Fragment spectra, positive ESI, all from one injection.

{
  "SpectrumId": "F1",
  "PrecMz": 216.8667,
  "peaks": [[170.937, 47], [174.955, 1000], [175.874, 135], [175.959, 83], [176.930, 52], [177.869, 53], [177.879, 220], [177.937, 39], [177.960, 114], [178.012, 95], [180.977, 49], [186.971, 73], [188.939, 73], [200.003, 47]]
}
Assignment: Likely inorganic or metal-containing ion. RT = 34 s

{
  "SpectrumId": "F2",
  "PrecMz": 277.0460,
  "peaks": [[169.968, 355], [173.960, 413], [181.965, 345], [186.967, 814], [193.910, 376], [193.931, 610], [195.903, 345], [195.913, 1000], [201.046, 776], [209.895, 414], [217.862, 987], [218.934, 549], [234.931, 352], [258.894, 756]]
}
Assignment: Likely inorganic or metal-containing ion. RT = 37 s

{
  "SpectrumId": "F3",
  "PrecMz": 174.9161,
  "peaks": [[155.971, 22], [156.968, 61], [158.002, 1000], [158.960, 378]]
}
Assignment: Likely inorganic or metal-containing ion. A better scan would help confirm this. RT = 56 s

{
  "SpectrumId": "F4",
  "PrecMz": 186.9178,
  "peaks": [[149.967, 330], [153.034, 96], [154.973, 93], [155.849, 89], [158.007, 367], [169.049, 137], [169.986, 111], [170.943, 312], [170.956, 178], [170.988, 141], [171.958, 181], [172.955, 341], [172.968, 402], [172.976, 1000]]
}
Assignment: Likely inorganic or metal-containing ion. RT = 111 s

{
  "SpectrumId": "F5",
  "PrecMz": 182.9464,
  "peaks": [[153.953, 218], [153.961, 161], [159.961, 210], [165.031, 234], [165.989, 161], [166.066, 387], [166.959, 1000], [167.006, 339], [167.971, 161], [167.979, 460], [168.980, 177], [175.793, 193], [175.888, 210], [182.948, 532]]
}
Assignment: Likely inorganic or metal-containing ion. RT = 112 s

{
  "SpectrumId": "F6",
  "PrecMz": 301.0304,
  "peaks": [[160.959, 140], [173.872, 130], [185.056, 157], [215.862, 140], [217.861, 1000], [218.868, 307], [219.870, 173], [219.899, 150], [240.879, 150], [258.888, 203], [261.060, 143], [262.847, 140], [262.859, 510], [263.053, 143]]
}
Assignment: Likely inorganic or metal-containing ion. RT = 281 s

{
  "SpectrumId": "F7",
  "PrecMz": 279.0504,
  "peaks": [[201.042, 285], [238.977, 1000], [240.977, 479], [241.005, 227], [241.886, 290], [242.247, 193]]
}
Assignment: Likely inorganic or metal-containing ion. RT = 517 s

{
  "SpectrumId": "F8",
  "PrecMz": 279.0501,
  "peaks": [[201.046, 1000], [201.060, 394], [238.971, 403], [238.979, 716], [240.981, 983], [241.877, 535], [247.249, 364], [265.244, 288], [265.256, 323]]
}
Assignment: Likely inorganic or metal-containing ion. RT = 549 s

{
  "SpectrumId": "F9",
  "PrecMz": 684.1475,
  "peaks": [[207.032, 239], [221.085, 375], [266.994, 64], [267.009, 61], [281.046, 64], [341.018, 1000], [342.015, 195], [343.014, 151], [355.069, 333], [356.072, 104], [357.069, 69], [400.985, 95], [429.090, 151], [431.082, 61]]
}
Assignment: Likely siloxane background ion. RT = 715 s

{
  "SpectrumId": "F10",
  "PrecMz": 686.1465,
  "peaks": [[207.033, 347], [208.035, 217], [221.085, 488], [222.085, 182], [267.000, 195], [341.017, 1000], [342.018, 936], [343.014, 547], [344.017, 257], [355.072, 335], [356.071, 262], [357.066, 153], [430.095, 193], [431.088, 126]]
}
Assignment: Likely siloxane background ion. RT = 720 s

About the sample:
Organism or sample type: Zostera marina
Study design: Eelgrass (Zostera marina) leaf surface and whole tissue metabolites were compared across extraction methods by LC-MS/MS to understand chemical defence against epiphytic yeasts. Surface extracts were obtained by C18 adsorption or isopropanol dipping, and whole leaf extracts by methanol extraction before and after surface removal.
Method: UPLC-QTOF DDA MS/MS, 1 uL injection
Material: leaf
Extract: leaf surface, C18 solid-phase adsorption, methanol elution
Data set: Zostera 171106 CDWpeak 150-1200mz
